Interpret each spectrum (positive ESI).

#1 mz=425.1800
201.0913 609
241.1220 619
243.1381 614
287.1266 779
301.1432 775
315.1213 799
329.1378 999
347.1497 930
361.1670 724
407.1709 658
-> C21H29O9+; most likely C21H28O9 as [M+H]+. No structure assigned. Estimated probability 0.88. RT 6.4 min.
Peaks: 201.0913 = C13H13O2+ | 241.1220 = C16H17O2+ (loss of C5H12O7) | 243.1381 = C16H19O2+ (loss of C5H10O7) | 301.1432 = C18H21O4+ (loss of C3H8O5) | 329.1378 = C19H21O5+ (loss of C2H8O4) | 347.1497 = C19H23O6+ (loss of C2H6O3) | 407.1709 = C21H27O8+ (loss of H2O)

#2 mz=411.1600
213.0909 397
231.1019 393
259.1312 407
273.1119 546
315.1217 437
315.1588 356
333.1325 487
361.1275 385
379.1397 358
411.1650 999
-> Likely calcium adduct ion: CaC15H33NO7S+. Estimated probability 0.72. RT 6.4 min.

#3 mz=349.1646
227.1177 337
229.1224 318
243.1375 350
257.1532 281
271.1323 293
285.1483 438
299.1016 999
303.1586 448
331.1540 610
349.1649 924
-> Ion formula C19H25O6+; adduct and structure open. Estimated probability 0.99. RT 6.4 min.
Peaks: 229.1224 = C15H17O2+ (loss of C4H8O4) | 243.1375 = C16H19O2+ (loss of C3H6O4) | 257.1532 = C17H21O2+ (loss of C2H4O4) | 271.1323 = C17H19O3+ (loss of C2H6O3) | 285.1483 = C18H21O3+ (loss of CH2O2 + H2O) | 303.1586 = C18H23O4+ (loss of CH2O2) | 331.1540 = C19H23O5+ (loss of H2O) | 349.1649 = C19H25O6+ precursor

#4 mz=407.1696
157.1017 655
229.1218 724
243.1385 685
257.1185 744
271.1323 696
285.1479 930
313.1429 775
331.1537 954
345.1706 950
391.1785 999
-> Ion formula C21H27O8+; adduct and structure open. A better scan would help confirm this. Estimated probability 0.92. RT 6.5 min.
Peaks: 157.1017 = C12H13+ | 229.1218 = C15H17O2+ (loss of C6H10O6) | 243.1385 = C16H19O2+ (loss of C5H8O6) | 271.1323 = C17H19O3+ (loss of C4H8O5) | 285.1479 = C18H21O3+ (loss of C3H6O5) | 313.1429 = C19H21O4+ (loss of C2H6O4) | 331.1537 = C19H23O5+ (loss of C2H4O3) | 345.1706 = C20H25O5+ (loss of CH2O3)

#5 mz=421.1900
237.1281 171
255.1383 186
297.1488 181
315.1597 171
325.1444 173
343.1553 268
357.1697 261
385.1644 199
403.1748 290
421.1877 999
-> Likely metal adduct ion. Estimated probability 0.62. RT 6.5 min.

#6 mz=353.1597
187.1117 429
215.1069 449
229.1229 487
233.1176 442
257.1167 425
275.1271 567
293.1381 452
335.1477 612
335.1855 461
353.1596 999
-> C18H25O7+; most likely C18H24O7 as [M+H]+. No structure assigned. Estimated probability 0.94. RT 6.6 min.
Peaks: 187.1117 = C13H15O+ (loss of C5H10O6) | 215.1069 = C14H15O2+ (loss of C4H10O5) | 229.1229 = C15H17O2+ (loss of C3H8O5) | 233.1176 = C14H17O3+ (loss of C4H8O4) | 257.1167 = C16H17O3+ (loss of C2H8O4) | 275.1271 = C16H19O4+ (loss of C2H6O3) | 293.1381 = C16H21O5+ (loss of C2H4O2) | 353.1596 = C18H25O7+ precursor

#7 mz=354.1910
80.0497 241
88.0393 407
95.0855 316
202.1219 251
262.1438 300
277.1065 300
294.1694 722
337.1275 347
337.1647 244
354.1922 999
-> C18H28NO6+; most likely C18H27NO6 as [M+H]+. No structure assigned. Class: Carboxylic acids and derivatives. Estimated probability 0.80. RT 6.6 min.
Chance of each structure for C18H27NO6 [M+H]+: COC(=O)CC1C(C(C)=CC=CC(C)C(=O)OC)CNC1C(=O)OC (in silico) (0.20) | other (0.80)
Peaks: 80.0497 = C5H6N+ | 88.0393 = C3H6NO2+ | 95.0855 = C7H11+ | 202.1219 = C13H16NO+ (loss of C5H12O5) | 262.1438 = C15H20NO3+ (loss of C3H8O3) | 277.1065 = C15H17O5+ (loss of C3H11NO) | 294.1694 = C16H24NO4+ (loss of C2H4O2) | 337.1647 = C18H25O6+ (loss of NH3) | 354.1922 = C18H28NO6+ precursor

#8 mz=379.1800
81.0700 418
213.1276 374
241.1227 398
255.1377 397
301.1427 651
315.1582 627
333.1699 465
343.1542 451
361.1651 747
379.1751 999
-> Likely calcium adduct ion: CaC16H34NO4Cl+. Estimated probability 0.53. RT 6.6 min.

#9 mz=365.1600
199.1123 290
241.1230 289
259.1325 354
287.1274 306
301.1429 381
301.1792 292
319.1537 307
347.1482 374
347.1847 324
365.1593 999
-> Tentative composition C19H25O7+. Estimated probability 0.90. RT 6.6 min.
Peaks: 199.1123 = C14H15O+ (loss of C5H10O6) | 241.1230 = C16H17O2+ (loss of C3H8O5) | 259.1325 = C16H19O3+ (loss of C3H6O4) | 287.1274 = C17H19O4+ (loss of C2H6O3) | 301.1429 = C18H21O4+ (loss of CH2O2 + H2O) | 319.1537 = C18H23O5+ (loss of CH2O2) | 347.1482 = C19H23O6+ (loss of H2O) | 365.1593 = C19H25O7+ precursor

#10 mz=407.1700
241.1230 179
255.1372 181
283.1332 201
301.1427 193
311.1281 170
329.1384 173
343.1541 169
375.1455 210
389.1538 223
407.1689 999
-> C21H27O8+; most likely C21H26O8 as [M+H]+. No structure assigned. Estimated probability 0.84. RT 6.6 min.
Peaks: 241.1230 = C16H17O2+ (loss of C5H10O6) | 255.1372 = C17H19O2+ (loss of C4H8O6) | 283.1332 = C18H19O3+ (loss of C3H8O5) | 301.1427 = C18H21O4+ (loss of C3H6O4) | 311.1281 = C19H19O4+ (loss of C2H8O4) | 329.1384 = C19H21O5+ (loss of C2H6O3) | 343.1541 = C20H23O5+ (loss of CH2O2 + H2O) | 407.1689 = C21H27O8+ precursor

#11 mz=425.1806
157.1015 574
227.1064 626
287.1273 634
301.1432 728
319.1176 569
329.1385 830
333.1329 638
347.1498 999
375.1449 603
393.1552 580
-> C21H29O9+; most likely C21H28O9 as [M+H]+. No structure assigned. Estimated probability 0.88. RT 6.6 min.
Peaks: 157.1015 = C12H13+ | 227.1064 = C15H15O2+ (loss of C6H14O7) | 287.1273 = C17H19O4+ (loss of C4H10O5) | 301.1432 = C18H21O4+ (loss of C3H8O5) | 319.1176 = C17H19O6+ (loss of C4H10O3) | 329.1385 = C19H21O5+ (loss of C2H8O4) | 333.1329 = C18H21O6+ (loss of C3H8O3) | 347.1498 = C19H23O6+ (loss of C2H6O3) | 375.1449 = C20H23O7+ (loss of CH6O2) | 393.1552 = C20H25O8+ (loss of CH4O)

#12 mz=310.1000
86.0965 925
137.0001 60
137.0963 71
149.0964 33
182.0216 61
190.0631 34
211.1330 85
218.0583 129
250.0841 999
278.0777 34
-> Small ions: 86.0965 C5H12N+. Commonly read as 86.0965 (leucine or isoleucine immonium), though other structures fit. RT 6.7 min.

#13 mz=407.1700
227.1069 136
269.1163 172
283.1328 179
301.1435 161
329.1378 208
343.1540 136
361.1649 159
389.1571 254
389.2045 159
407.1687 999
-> C21H27O8+; most likely C21H26O8 as [M+H]+. No structure assigned. Estimated probability 0.83. RT 6.7 min.
Peaks: 227.1069 = C15H15O2+ (loss of C6H12O6) | 283.1328 = C18H19O3+ (loss of C3H8O5) | 301.1435 = C18H21O4+ (loss of C3H6O4) | 329.1378 = C19H21O5+ (loss of C2H6O3) | 343.1540 = C20H23O5+ (loss of CH2O2 + H2O) | 361.1649 = C20H25O6+ (loss of CH2O2) | 407.1687 = C21H27O8+ precursor

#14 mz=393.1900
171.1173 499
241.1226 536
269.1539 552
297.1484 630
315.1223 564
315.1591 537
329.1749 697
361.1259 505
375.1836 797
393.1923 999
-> Tentative composition C21H29O7+. Estimated probability 0.83. RT 6.8 min.
Chance of each structure for C21H28O7 [M+H]+: COC1=C(C)C2CC(=O)OC3C(O)C4C(C)CC(O)C(=O)C4(C)C(C1=O)C23C (0.10) | Nothospondin, COC1=C(C)C2CC(=O)OC3CC4C(C)C(O)C(O)C(=O)C4(C)C(C1=O)C32C (0.09) | other (0.81)
Peaks: 171.1173 = C13H15+ | 241.1226 = C16H17O2+ (loss of C5H12O5) | 269.1539 = C18H21O2+ (loss of C3H8O5) | 297.1484 = C19H21O3+ (loss of C2H8O4) | 315.1223 = C18H19O5+ (loss of C3H10O2) | 315.1591 = C19H23O4+ (loss of C2H6O3) | 329.1749 = C20H25O4+ (loss of CH2O2 + H2O) | 393.1923 = C21H29O7+ precursor

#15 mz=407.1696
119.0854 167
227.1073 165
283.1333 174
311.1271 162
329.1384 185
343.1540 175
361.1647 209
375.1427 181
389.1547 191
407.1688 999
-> C21H27O8+; most likely C21H26O8 as [M+H]+. No structure assigned. Estimated probability 0.72. RT 6.8 min.
Chance of each structure for C21H26O8 [M+H]+: Ailantinol A, COC(=O)C(C)C1CC(=O)OC2CC3C(C)=CC(=O)C(O)C3(C)C3C(=O)OCC213 (0.16) | COC(=O)CC1C(C)C(=O)OC2CC3C(C)=CC(=O)C(O)C3(C)C3C(=O)OCC213 (0.08) | COC1=C(C)C2CC(=O)OC3CC4C(C(=O)O)CC(O)C(=O)C4(C)C(C1=O)C32C (in silico) (0.03) | other (0.73)
Peaks: 119.0854 = C9H11+ | 227.1073 = C15H15O2+ (loss of C6H12O6) | 283.1333 = C18H19O3+ (loss of C3H8O5) | 311.1271 = C19H19O4+ (loss of C2H8O4) | 329.1384 = C19H21O5+ (loss of C2H6O3) | 343.1540 = C20H23O5+ (loss of CH2O2 + H2O) | 361.1647 = C20H25O6+ (loss of CH2O2) | 375.1427 = C20H23O7+ (loss of CH4O) | 407.1688 = C21H27O8+ precursor

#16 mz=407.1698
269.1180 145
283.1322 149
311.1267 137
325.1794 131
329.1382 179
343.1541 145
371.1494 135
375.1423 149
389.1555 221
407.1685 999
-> C21H27O8+; most likely C21H26O8 as [M+H]+. No structure assigned. Estimated probability 0.77. RT 6.9 min.
Peaks: 269.1180 = C17H17O3+ (loss of C4H10O5) | 283.1322 = C18H19O3+ (loss of C3H8O5) | 329.1382 = C19H21O5+ (loss of C2H6O3) | 343.1541 = C20H23O5+ (loss of CH2O2 + H2O) | 371.1494 = C21H23O6+ (loss of 2 H2O) | 407.1685 = C21H27O8+ precursor

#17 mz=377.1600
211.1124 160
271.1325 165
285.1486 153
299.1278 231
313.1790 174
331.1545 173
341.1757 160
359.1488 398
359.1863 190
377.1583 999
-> C20H25O7+; most likely C20H24O7 as [M+H]+. No structure assigned. Estimated probability 0.76. RT 6.9 min.
Peaks: 211.1124 = C15H15O+ (loss of C5H10O6) | 271.1325 = C17H19O3+ (loss of C3H6O4) | 285.1486 = C18H21O3+ (loss of C2H4O4) | 299.1278 = C18H19O4+ (loss of C2H6O3) | 331.1545 = C19H23O5+ (loss of CH2O2) | 359.1488 = C20H23O6+ (loss of H2O) | 377.1583 = C20H25O7+ precursor

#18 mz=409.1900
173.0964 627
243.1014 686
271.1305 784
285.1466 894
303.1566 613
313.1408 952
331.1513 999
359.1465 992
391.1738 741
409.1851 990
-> Likely calcium adduct ion: CaC17H36NO5Cl+. Estimated probability 0.80. RT 7.0 min.

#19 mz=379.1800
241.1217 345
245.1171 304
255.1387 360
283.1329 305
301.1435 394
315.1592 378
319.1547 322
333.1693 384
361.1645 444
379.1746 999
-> Likely calcium adduct ion: CaC16H34NO4Cl+. Estimated probability 0.53. RT 7.0 min.

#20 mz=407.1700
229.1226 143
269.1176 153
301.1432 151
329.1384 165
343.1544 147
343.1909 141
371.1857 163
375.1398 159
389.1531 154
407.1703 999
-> C21H27O8+; most likely C21H26O8 as [M+H]+. No structure assigned. Estimated probability 0.84. RT 7.2 min.
Peaks: 229.1226 = C15H17O2+ (loss of C6H10O6) | 269.1176 = C17H17O3+ (loss of C4H10O5) | 301.1432 = C18H21O4+ (loss of C3H6O4) | 329.1384 = C19H21O5+ (loss of C2H6O3) | 343.1544 = C20H23O5+ (loss of CH2O2 + H2O) | 407.1703 = C21H27O8+ precursor

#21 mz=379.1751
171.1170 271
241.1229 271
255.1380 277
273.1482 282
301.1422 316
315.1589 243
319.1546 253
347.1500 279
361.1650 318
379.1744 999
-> C20H27O7+; most likely C20H26O7 as [M+H]+. No structure assigned. Estimated probability 0.88. RT 7.6 min.
Peaks: 171.1170 = C13H15+ | 241.1229 = C16H17O2+ (loss of C4H10O5) | 255.1380 = C17H19O2+ (loss of C3H8O5) | 273.1482 = C17H21O3+ (loss of C3H6O4) | 315.1589 = C19H23O4+ (loss of CH2O2 + H2O) | 319.1546 = C18H23O5+ (loss of C2H4O2) | 347.1500 = C19H23O6+ (loss of CH4O) | 361.1650 = C20H25O6+ (loss of H2O) | 379.1744 = C20H27O7+ precursor

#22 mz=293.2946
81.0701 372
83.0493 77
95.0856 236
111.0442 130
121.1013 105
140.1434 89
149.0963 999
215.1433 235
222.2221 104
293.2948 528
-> Ion formula C19H37N2+; adduct and structure open. A better scan would help confirm this. Some main peaks are unassigned, so the spectrum may be mixed. RT 8.3 min.

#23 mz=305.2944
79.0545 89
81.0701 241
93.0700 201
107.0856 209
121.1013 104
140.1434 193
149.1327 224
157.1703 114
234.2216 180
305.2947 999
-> Formula candidates: C20H37N2+ (score 0.67, explains 74%). If right, neutral C20H36N2, [M+H]+. Assuming C20H37N2+: fragments: 234.2216 C16H28N+, 157.1703 C9H21N2+, 149.1327 C11H17+, 140.1434 C9H18N+, 121.1013 C9H13+, 107.0856 C8H11+, 93.0700 C7H9+, 81.0701 C6H9+, 79.0545 C6H7+. RT 8.4 min.

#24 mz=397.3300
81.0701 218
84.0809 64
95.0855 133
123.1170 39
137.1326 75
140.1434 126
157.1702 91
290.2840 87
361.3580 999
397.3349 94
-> Small ions: 157.1702 C9H21N2+, 140.1434 C9H18N+, 137.1326 C10H17+, 95.0855 C7H11+, 84.0809 C5H10N+, 81.0701 C6H9+. RT 8.5 min.

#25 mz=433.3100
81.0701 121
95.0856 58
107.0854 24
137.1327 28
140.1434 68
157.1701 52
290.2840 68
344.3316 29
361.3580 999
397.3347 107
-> Mass differences fit HCl to 397.3347. Small ions: 157.1701 C9H21N2+, 140.1434 C9H18N+, 95.0856 C7H11+, 81.0701 C6H9+. RT 8.5 min.

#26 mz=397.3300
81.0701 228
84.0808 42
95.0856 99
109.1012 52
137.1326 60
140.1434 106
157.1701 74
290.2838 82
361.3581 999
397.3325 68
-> Small ions: 157.1701 C9H21N2+, 140.1434 C9H18N+, 137.1326 C10H17+, 109.1012 C8H13+, 95.0856 C7H11+, 81.0701 C6H9+. RT 8.6 min.

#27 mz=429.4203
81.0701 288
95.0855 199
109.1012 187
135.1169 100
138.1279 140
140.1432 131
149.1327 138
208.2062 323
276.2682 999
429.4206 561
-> Tentatively CC(C)=CCNCCCCN(CC=C(C)C)CC1C(C)=CCC2C(C)(C)CCCC12C or a related isomer (C29H52N2, [M+H]+). Estimated probability 0.51. RT 8.9 min.
Chance of each structure for C29H52N2 [M+H]+: CC(C)=CCNCCCCN(CC=C(C)C)CC1C(C)=CCC2C(C)(C)CCCC12C (0.19) | CC(C)=CCCC(C)=CCCC(C)=CCNCCCCNCC=C(C)CCC=C(C)C (in silico) (0.10) | other (0.71)
Peaks: 81.0701 = C6H9+ | 95.0855 = C7H11+ | 109.1012 = C8H13+ | 135.1169 = C10H15+ | 138.1279 = C9H16N+ | 140.1432 = C9H18N+ | 149.1327 = C11H17+ | 208.2062 = C14H26N+ | 276.2682 = C19H34N+ (loss of C10H19N) | 429.4206 = C29H53N2+ precursor

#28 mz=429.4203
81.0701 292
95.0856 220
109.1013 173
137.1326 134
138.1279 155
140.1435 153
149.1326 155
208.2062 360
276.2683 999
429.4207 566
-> Tentatively CC(C)=CCNCCCCN(CC=C(C)C)CC1C(C)=CCC2C(C)(C)CCCC12C or a related isomer (C29H52N2, [M+H]+). Estimated probability 0.51. RT 9.0 min.
Chance of each structure for C29H52N2 [M+H]+: CC(C)=CCNCCCCN(CC=C(C)C)CC1C(C)=CCC2C(C)(C)CCCC12C (0.19) | CC(C)=CCCC(C)=CCCC(C)=CCNCCCCNCC=C(C)CCC=C(C)C (in silico) (0.10) | other (0.71)
Peaks: 81.0701 = C6H9+ | 95.0856 = C7H11+ | 109.1013 = C8H13+ | 137.1326 = C10H17+ | 138.1279 = C9H16N+ | 140.1435 = C9H18N+ | 149.1326 = C11H17+ | 208.2062 = C14H26N+ | 276.2683 = C19H34N+ (loss of C10H19N) | 429.4207 = C29H53N2+ precursor

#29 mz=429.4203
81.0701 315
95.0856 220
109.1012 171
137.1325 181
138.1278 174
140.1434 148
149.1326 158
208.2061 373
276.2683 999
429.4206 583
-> Tentatively CC(C)=CCNCCCCN(CC=C(C)C)CC1C(C)=CCC2C(C)(C)CCCC12C or a related isomer (C29H52N2, [M+H]+). Estimated probability 0.51. RT 9.1 min.
Chance of each structure for C29H52N2 [M+H]+: CC(C)=CCNCCCCN(CC=C(C)C)CC1C(C)=CCC2C(C)(C)CCCC12C (0.19) | CC(C)=CCCC(C)=CCCC(C)=CCNCCCCNCC=C(C)CCC=C(C)C (in silico) (0.10) | other (0.71)
Peaks: 81.0701 = C6H9+ | 95.0856 = C7H11+ | 109.1012 = C8H13+ | 137.1325 = C10H17+ | 138.1278 = C9H16N+ | 140.1434 = C9H18N+ | 149.1326 = C11H17+ | 208.2061 = C14H26N+ | 276.2683 = C19H34N+ (loss of C10H19N) | 429.4206 = C29H53N2+ precursor

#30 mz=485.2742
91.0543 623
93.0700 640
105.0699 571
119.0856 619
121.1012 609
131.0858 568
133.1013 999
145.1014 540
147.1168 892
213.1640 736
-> A weak lead: MGMG 16:4, C25H40O9, [M+H]+. Estimated probability 0.60. RT 9.2 min.
Peaks: 91.0543 = C7H7+ | 93.0700 = C7H9+ | 105.0699 = C8H9+ | 119.0856 = C9H11+ | 121.1012 = C9H13+ | 131.0858 = C10H11+ | 133.1013 = C10H13+ | 145.1014 = C11H13+ | 147.1168 = C11H15+ | 213.1640 = C16H21+

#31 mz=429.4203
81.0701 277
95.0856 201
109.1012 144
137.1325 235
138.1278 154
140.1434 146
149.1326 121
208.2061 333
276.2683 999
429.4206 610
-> Tentatively CC(C)=CCNCCCCN(CC=C(C)C)CC1C(C)=CCC2C(C)(C)CCCC12C or a related isomer (C29H52N2, [M+H]+). Estimated probability 0.51. RT 9.2 min.
Chance of each structure for C29H52N2 [M+H]+: CC(C)=CCNCCCCN(CC=C(C)C)CC1C(C)=CCC2C(C)(C)CCCC12C (0.19) | CC(C)=CCCC(C)=CCCC(C)=CCNCCCCNCC=C(C)CCC=C(C)C (in silico) (0.10) | other (0.71)
Peaks: 81.0701 = C6H9+ | 95.0856 = C7H11+ | 109.1012 = C8H13+ | 137.1325 = C10H17+ | 138.1278 = C9H16N+ | 140.1434 = C9H18N+ | 149.1326 = C11H17+ | 208.2061 = C14H26N+ | 276.2683 = C19H34N+ (loss of C10H19N) | 429.4206 = C29H53N2+ precursor

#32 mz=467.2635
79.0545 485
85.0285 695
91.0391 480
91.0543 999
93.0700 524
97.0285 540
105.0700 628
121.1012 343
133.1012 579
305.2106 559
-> Probably MGMG 16:4, C25H40O9, as [M+H-H2O]+. Estimated probability 0.78. RT 9.3 min.
Peaks: 79.0545 = C6H7+ | 85.0285 = C4H5O2+ | 91.0391 = C3H7O3+ | 91.0543 = C7H7+ | 93.0700 = C7H9+ | 97.0285 = C5H5O2+ | 105.0700 = C8H9+ | 121.1012 = C9H13+ | 133.1012 = C10H13+ | 305.2106 = C19H29O3+ (loss of C6H10O5)

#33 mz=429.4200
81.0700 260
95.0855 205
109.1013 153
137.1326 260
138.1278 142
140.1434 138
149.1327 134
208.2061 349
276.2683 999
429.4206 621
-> Tentatively CC(C)=CCNCCCCN(CC=C(C)C)CC1C(C)=CCC2C(C)(C)CCCC12C or a related isomer (C29H52N2, [M+H]+). Estimated probability 0.51. RT 9.3 min.
Chance of each structure for C29H52N2 [M+H]+: CC(C)=CCNCCCCN(CC=C(C)C)CC1C(C)=CCC2C(C)(C)CCCC12C (0.19) | CC(C)=CCCC(C)=CCCC(C)=CCNCCCCNCC=C(C)CCC=C(C)C (in silico) (0.10) | other (0.71)
Peaks: 81.0700 = C6H9+ | 95.0855 = C7H11+ | 109.1013 = C8H13+ | 137.1326 = C10H17+ | 138.1278 = C9H16N+ | 140.1434 = C9H18N+ | 149.1327 = C11H17+ | 208.2061 = C14H26N+ | 276.2683 = C19H34N+ (loss of C10H19N) | 429.4206 = C29H53N2+ precursor

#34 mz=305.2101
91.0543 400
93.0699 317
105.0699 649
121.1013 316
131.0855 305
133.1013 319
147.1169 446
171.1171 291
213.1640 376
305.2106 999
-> A weak lead: MG 16:4, C19H30O4, [M+H-H2O]+. Estimated probability 0.63. RT 9.3 min.
Peaks: 91.0543 = C7H7+ | 93.0699 = C7H9+ | 105.0699 = C8H9+ | 121.1013 = C9H13+ (loss of C10H16O3) | 131.0855 = C10H11+ (loss of C9H18O3) | 133.1013 = C10H13+ (loss of C9H16O3) | 147.1169 = C11H15+ (loss of C8H14O3) | 171.1171 = C13H15+ (loss of C6H14O3) | 213.1640 = C16H21+ (loss of C3H8O3) | 305.2106 = C19H29O3+ precursor

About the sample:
Source given for the study: environmental samples
MS platform: Q Exactive
Study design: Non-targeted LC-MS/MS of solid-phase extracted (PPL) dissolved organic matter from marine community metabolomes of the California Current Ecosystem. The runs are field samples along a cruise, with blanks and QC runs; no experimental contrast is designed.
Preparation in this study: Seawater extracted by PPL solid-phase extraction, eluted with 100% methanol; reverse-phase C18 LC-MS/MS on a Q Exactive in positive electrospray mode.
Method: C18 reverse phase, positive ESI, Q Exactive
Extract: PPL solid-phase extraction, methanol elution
Latitude and longitude as deposited: 34.85 N, 121.57 W
Material: seawater dissolved organic matter
Project: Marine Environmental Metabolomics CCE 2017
